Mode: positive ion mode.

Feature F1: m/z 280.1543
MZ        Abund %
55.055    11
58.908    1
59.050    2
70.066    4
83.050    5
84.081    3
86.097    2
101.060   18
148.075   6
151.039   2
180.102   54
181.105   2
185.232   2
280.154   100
Ion formula probably C15H22NO4+. Confidence 0.74. RT = 132 s.
Assigned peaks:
55.055 C4H7+
59.050 C3H7O+
70.066 C4H8N+
83.050 C5H7O+
84.081 C5H10N+
101.060 C5H9O2+
148.075 C9H10NO+
180.102 C10H14NO2+
280.154 C15H22NO4+ (precursor)

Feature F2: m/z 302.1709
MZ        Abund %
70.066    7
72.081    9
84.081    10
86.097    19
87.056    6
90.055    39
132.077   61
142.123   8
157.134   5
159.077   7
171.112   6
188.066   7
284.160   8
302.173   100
Ion formula probably C13H24N3O5+. This spectrum alone may not be enough to confirm it. Confidence 0.83. RT = 132 s.
Structure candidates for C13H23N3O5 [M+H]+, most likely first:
Pro-Val-Ser, CC(C)C(NC(=O)C1CCCN1)C(=O)NC(CO)C(=O)O, p=0.32
other, p=0.68
Assigned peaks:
70.066 C4H8N+
72.081 C4H10N+
84.081 C5H10N+
86.097 C5H12N+
87.056 C3H7N2O+
90.055 C3H8NO2+
132.077 C4H10N3O2+
142.123 C8H16NO+
157.134 C8H17N2O+
159.077 C6H11N2O3+
171.112 C8H15N2O2+
188.066 C6H10N3O4+
284.160 C13H22N3O4+
302.173 C13H24N3O5+ (precursor)

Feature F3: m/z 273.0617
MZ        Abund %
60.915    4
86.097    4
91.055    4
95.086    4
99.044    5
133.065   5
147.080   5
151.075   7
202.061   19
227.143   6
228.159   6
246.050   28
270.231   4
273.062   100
Ion formula probably C12H9N4O4+. This scan alone may not settle the call. RT = 135 s

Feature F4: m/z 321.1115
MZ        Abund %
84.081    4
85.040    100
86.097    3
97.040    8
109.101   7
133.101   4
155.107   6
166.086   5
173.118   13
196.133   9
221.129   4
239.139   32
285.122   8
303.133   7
Ranked ion formulas (unconfirmed): C12H21N2O6S+, score 0.53. The first would be C12H20N2O6S as [M+H]+. If C12H21N2O6S+: assigned ions: 239.139 C12H19N2O3+, 221.129 C12H17N2O2+, 196.133 C11H18NO2+, 173.118 C9H17O3+, 166.086 C9H12NO2+, 155.107 C9H15O2+, 133.101 C10H13+, 109.101 C8H13+, 97.040 C4H5N2O+, 85.040 C3H5N2O+. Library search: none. RT = 137 s

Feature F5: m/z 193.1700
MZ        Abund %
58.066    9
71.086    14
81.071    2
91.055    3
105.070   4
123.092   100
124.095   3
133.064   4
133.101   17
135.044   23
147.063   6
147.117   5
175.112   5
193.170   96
Ion formula probably C12H21N2+. Confidence 0.88. RT = 138 s.
Assigned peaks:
58.066 C3H8N+
71.086 C5H11+
123.092 C7H11N2+
133.101 C10H13+
147.117 C11H15+
193.170 C12H21N2+ (precursor)

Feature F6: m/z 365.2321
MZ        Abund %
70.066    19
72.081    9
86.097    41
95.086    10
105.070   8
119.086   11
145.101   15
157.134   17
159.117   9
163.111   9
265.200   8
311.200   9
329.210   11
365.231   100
Mass differences fit 3 H2O to 311.200. Low-mass fragments fit 159.117 C12H15+, 157.134 C8H17N2O+, 145.101 C11H13+, 105.070 C8H9+, 95.086 C7H11+, 86.097 C5H12N+. Often a marker: 86.097 (leucine or isoleucine immonium); isomers are possible. Formula: undetermined. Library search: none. RT = 139 s

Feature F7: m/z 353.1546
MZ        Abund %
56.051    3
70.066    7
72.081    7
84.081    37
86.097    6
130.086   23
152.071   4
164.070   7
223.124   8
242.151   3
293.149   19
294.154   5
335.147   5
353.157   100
Low-mass fragments fit 152.071 C8H10NO2+, 130.086 C6H12NO2+, 86.097 C5H12N+, 84.081 C5H10N+, 70.066 C4H8N+. Often a marker: 86.097 (leucine or isoleucine immonium), 84.081 (lysine or pipecolate immonium), 70.066 (proline immonium); isomers are possible. Formula: undetermined. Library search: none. RT = 139 s

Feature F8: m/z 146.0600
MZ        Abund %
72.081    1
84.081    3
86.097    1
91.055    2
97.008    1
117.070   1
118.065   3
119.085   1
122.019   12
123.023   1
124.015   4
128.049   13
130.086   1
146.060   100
Composition C9H8NO+; not identified further. RT = 139 s

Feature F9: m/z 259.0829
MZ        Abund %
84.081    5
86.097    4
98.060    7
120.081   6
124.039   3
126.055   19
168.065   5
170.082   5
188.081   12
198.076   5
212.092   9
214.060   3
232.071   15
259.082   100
Composition C12H11N4O3+; not identified further. This scan alone may not settle the call. RT = 139 s

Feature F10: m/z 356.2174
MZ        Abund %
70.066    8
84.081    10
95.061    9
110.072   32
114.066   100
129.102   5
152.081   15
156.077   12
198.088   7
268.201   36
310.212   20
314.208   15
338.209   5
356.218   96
Likely N(alpha)-acetyl-N(tele)-(1,4-dihydroxynonan-3-yl)-histidine, CCCCCC(O)C(CCO)n1cnc(CC(NC(C)=O)C(=O)O)c1 (C17H29N3O5, [M+H]+). Class: Carboxylic acids and derivatives. Confidence 0.75. RT = 140 s.
Structure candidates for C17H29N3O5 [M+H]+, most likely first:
N(alpha)-acetyl-N(tele)-(1,4-dihydroxynonan-3-yl)-histidine, CCCCCC(O)C(CCO)n1cnc(CC(NC(C)=O)C(=O)O)c1, p=0.75
other, p=0.25
Assigned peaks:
70.066 C4H8N+
84.081 C5H10N+
95.061 C5H7N2+
110.072 C5H8N3+ histidine immonium
114.066 C4H8N3O+
129.102 C6H13N2O+
156.077 C6H10N3O2+
198.088 C8H12N3O3+ (*n1cnc(CC(NC(C)=O)C(=O)O)c1)
268.201 C14H26N3O2+
314.208 C15H28N3O4+
356.218 C17H30N3O5+ (precursor)

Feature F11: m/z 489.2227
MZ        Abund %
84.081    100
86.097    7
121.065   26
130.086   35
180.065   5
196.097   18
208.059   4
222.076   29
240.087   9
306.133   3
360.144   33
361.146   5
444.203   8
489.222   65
Ranked ion formulas (unconfirmed): C25H33N2O8+, score 0.62. If C25H33N2O8+: fragment formulas: 444.203 C24H30NO7+, 360.144 C19H22NO6+, 240.087 C11H14NO5+, 222.076 C11H12NO4+, 196.097 C10H14NO3+, 180.065 C9H10NO3+, 130.086 C6H12NO2+, 121.065 C8H9O+, 86.097 C5H12N+, 84.081 C5H10N+. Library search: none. RT = 140 s

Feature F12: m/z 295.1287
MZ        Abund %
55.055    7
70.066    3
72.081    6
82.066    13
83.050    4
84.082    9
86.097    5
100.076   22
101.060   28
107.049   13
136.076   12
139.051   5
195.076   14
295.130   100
Ion formula probably C14H19N2O5+. Confidence 0.69. RT = 140 s.
Assigned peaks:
55.055 C4H7+
70.066 C4H8N+
72.081 C4H10N+
82.066 C5H8N+
83.050 C5H7O+
84.082 C5H10N+
86.097 C5H12N+
100.076 C5H10NO+
101.060 C5H9O2+
107.049 C7H7O+
136.076 C8H10NO+
139.051 C6H7N2O2+
195.076 C9H11N2O3+
295.130 C14H19N2O5+ (precursor)

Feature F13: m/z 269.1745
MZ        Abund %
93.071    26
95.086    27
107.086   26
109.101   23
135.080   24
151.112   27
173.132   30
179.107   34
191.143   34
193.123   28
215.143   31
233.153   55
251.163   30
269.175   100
Mass differences fit H2O to 251.163, 2 H2O to 233.153, 3 H2O to 215.143. Low-mass fragments fit 151.112 C10H15O+, 135.080 C9H11O+, 109.101 C8H13+, 107.086 C8H11+, 95.086 C7H11+, 93.071 C7H9+. Formula: undetermined. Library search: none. RT = 140 s

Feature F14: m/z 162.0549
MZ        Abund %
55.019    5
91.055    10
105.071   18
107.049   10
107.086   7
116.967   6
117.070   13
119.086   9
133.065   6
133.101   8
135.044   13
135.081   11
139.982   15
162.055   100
Ion formula probably C9H8NO2+. RT = 141 s

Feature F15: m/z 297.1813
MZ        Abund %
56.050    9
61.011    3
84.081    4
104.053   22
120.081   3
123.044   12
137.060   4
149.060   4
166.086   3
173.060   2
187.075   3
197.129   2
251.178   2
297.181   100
Low-mass fragments fit 123.044 C7H7O2+, 120.081 C8H10N+, 84.081 C5H10N+. Often a marker: 84.081 (lysine or pipecolate immonium); isomers are possible. Formula: undetermined. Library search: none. RT = 144 s

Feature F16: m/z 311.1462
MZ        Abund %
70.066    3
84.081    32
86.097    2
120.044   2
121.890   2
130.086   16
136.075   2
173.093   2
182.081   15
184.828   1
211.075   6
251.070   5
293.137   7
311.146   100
Likely histidine, NC(Cc1c[nH]cn1)C(=O)O (C6H9N3O2, [2M+H]+). Class: Carboxylic acids and derivatives. Another ion of the same compound would help confirm this. Confidence 0.76. RT = 146 s.
Assigned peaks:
70.066 C4H8N+
84.081 C5H10N+
86.097 C5H12N+
120.044 C7H6NO+
130.086 C6H12NO2+
173.093 C7H13N2O3+
182.081 C9H12NO3+
293.137 C12H17N6O3+
311.146 C12H19N6O4+ (precursor)

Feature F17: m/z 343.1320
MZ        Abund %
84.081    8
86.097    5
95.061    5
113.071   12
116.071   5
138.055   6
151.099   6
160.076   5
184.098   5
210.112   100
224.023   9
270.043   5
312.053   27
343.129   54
Low-mass fragments fit 138.055 C7H8NO2+, 113.071 C5H9N2O+, 95.061 C5H7N2+, 86.097 C5H12N+, 84.081 C5H10N+. Ranked ion formulas (unconfirmed): C15H23N2O5S+, score 0.41. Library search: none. RT = 146 s

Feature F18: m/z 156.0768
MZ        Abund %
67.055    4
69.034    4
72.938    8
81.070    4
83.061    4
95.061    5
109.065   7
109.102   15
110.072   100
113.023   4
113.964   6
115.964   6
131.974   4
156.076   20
Likely histidine, NC(Cc1c[nH]cn1)C(=O)O or a close isomer (C6H9N3O2, [M+H]+). Class: Carboxylic acids and derivatives. Confidence 0.78. RT = 147 s.
Structure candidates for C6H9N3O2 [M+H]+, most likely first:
histidine, NC(Cc1c[nH]cn1)C(=O)O, p=0.43
other, p=0.57
Assigned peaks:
69.034 C4H5O+
83.061 C4H7N2+
95.061 C5H7N2+
110.072 C5H8N3+
156.076 C6H10N3O2+ (precursor)

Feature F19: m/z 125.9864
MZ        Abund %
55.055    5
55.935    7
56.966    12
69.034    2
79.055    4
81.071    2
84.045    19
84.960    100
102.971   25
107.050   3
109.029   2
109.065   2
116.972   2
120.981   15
Likely calcium adduct ion: CaC3H4NO2+. Confidence 0.65. RT = 147 s

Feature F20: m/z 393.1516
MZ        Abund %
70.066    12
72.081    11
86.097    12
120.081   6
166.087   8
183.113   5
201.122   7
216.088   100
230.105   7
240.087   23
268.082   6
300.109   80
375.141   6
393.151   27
[M+H]+ of C16H20N6O6; best candidate, uncertain: COC(=O)NC(C(=O)OC)C(O)Cc1c(C)nc2n(C)c3nc[nH]c3c(=O)n12. Class: Carboxylic acids and derivatives. Confidence 0.64. RT = 147 s.
Structure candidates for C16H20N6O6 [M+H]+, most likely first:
COC(=O)NC(C(=O)OC)C(O)Cc1c(C)nc2n(C)c3nc[nH]c3c(=O)n12, p=0.64
COC(=O)NC(CC(O)c1c(C)nc2n(C)c3nc[nH]c3c(=O)n12)C(=O)OC (in silico), p=0.03
other, p=0.33
Assigned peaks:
70.066 C4H8N+
72.081 C4H10N+
86.097 C5H12N+
120.081 C8H10N+
166.087 C9H12NO2+
183.113 C9H15N2O2+
230.105 C11H12N5O+
240.087 C11H14NO5+
268.082 C12H14NO6+
300.109 C14H14N5O3+
375.141 C16H19N6O5+
393.151 C16H21N6O6+ (precursor)

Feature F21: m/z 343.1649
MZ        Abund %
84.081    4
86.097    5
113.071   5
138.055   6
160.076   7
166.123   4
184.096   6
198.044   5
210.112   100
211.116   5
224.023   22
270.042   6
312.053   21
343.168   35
Ranked ion formulas (unconfirmed): C19H23N2O4+, score 0.64. The first would be C19H22N2O4 as [M+H]+. If C19H23N2O4+: peaks explained: 210.112 C11H16NO3+, 184.096 C9H14NO3+, 160.076 C10H10NO+, 138.055 C7H8NO2+, 113.071 C5H9N2O+, 86.097 C5H12N+, 84.081 C5H10N+. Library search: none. RT = 147 s

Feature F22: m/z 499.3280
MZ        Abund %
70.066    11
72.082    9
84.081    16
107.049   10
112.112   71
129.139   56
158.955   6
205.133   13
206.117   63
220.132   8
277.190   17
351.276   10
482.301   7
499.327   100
Tentatively O=C(CCc1ccccc1O)NCCCNCCCCNCCCNC(=O)CCc1ccccc1O or a related isomer (C28H42N4O4, [M+H]+). Class: Phenols. Confidence 0.51. RT = 148 s.
Structure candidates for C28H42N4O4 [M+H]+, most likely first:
O=C(CCc1ccccc1O)NCCCNCCCCNCCCNC(=O)CCc1ccccc1O, p=0.17
NCCCNCCCCN(CCCNC(=O)CCc1ccc(O)cc1)C(=O)CCc1ccc(O)cc1 (in silico), p=0.07
O=C(CCc1ccc(O)cc1)NCCCNCCCCNCCCNC(=O)CCc1ccc(O)cc1, p=0.04
other, p=0.72
Assigned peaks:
70.066 C4H8N+
72.082 C4H10N+
84.081 C5H10N+
107.049 C7H7O+
112.112 C7H14N+
129.139 C7H17N2+
205.133 C12H17N2O+
206.117 C12H16NO2+
220.132 C11H16N4O+•
351.276 C19H35N4O2+
482.301 C28H40N3O4+
499.327 C28H43N4O4+ (precursor)

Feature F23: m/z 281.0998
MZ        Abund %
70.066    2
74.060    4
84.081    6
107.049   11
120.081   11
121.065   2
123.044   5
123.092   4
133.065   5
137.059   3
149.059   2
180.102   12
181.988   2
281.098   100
Low-mass fragments fit 133.065 C9H9O+, 123.092 C7H11N2+, 121.065 C8H9O+, 120.081 C8H10N+, 107.049 C7H7O+, 84.081 C5H10N+, 74.060 C3H8NO+, 70.066 C4H8N+. Often a marker: 120.081 (phenylalanine immonium), 84.081 (lysine or pipecolate immonium), 70.066 (proline immonium); isomers are possible. Formula: undetermined. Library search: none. RT = 149 s

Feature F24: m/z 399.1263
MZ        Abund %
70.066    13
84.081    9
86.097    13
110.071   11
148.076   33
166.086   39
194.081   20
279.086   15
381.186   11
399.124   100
Low-mass fragments fit 110.071 C5H8N3+, 86.097 C5H12N+, 84.081 C5H10N+, 70.066 C4H8N+. Often a marker: 110.071 (histidine immonium), 86.097 (leucine or isoleucine immonium), 84.081 (lysine or pipecolate immonium); isomers are possible. Ranked ion formulas (unconfirmed): C14H19N6O8+, score 0.29. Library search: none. RT = 149 s

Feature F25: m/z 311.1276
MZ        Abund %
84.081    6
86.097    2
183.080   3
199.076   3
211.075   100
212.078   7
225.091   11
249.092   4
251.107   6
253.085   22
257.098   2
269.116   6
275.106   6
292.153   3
C19H19O4+; most likely C19H18O4 as [M+H]+. No structure assigned. Confidence 0.79. RT = 150 s.
Structure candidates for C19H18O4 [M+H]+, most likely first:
O=C1CCc2ccc(O)c(c2)-c2cc(ccc2O)CCC(=O)C1 (in silico), p=0.11
O=C1C=CC(O)Cc2ccc(O)c(c2)-c2cc(ccc2O)CC1, p=0.06
other, p=0.83
Assigned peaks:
211.075 C14H11O2+
225.091 C15H13O2+
249.092 C17H13O2+
251.107 C17H15O2+
253.085 C16H13O3+
275.106 C19H15O2+

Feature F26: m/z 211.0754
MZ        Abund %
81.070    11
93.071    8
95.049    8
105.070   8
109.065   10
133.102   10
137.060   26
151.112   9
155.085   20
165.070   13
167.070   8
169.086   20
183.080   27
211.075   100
Mass differences fit CO to 183.080, CH2O2 to 165.070. Low-mass fragments fit 155.085 C12H11+, 133.102 C10H13+, 105.070 C8H9+. Formula: undetermined. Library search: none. RT = 151 s

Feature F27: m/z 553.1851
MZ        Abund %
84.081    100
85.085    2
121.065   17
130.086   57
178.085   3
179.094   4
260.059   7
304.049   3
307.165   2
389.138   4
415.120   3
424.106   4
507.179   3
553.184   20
Low-mass fragments fit 130.086 C6H12NO2+, 121.065 C8H9O+, 84.081 C5H10N+. Often a marker: 84.081 (lysine or pipecolate immonium); isomers are possible. Ranked ion formulas (unconfirmed): C25H33N2O10S+, score 0.22. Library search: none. RT = 151 s

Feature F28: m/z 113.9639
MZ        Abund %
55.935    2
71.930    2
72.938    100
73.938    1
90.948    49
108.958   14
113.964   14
Likely iron adduct ion: FeC2H4NO+. Confidence 0.97. RT = 151 s

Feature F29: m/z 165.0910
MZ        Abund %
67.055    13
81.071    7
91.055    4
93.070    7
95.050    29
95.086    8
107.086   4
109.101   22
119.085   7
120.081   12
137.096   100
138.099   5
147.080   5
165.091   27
Mass differences fit CO to 137.096. Ranked ion formulas (unconfirmed): C10H13O2+, score 0.94. If C10H13O2+: peaks explained: 147.080 C10H11O+, 137.096 C9H13O+, 119.085 C9H11+, 109.101 C8H13+, 95.086 C7H11+, 95.050 C6H7O+, 93.070 C7H9+, 81.071 C6H9+, 67.055 C5H7+. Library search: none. RT = 151 s

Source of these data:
Organism or sample type: Rattus norvegicus
Mass spectrometer: Q Exactive
Preparation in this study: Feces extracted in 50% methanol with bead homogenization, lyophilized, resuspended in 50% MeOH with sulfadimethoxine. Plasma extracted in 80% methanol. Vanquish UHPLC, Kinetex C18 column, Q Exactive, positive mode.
Treatment: prebiotic diet (GOS and polydextrose)
Latitude and longitude as deposited: 42.06 N, 87.67 W
Strain: Sprague Dawley
Material: feces
Extract: methanol-water methanol-water (1:1)
Method: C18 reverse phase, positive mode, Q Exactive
Time: time point 2
Dataset: ONR Primary - Stool and Plasma
